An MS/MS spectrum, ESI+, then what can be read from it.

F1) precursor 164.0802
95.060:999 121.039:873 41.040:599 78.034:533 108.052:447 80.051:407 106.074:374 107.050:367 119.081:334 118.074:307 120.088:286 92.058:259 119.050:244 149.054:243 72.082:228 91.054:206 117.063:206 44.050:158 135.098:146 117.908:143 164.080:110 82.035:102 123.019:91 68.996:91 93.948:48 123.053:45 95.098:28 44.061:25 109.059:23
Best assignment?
Precursor loses CH2O2 to 118.074. Low-mass fragments fit 119.081 C4H11N2O2+, 95.060 C5H7N2+, 91.054 C7H7+, 78.034 C5H4N+, 72.082 C4H10N+, 44.050 C2H6N+, 41.040 C3H5+. Often a marker: 91.054 (benzyl or tropylium); isomers are possible.

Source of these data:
Sample origin: Homo sapiens
MS platform: 6545 Q-TOF LC/MS
Project: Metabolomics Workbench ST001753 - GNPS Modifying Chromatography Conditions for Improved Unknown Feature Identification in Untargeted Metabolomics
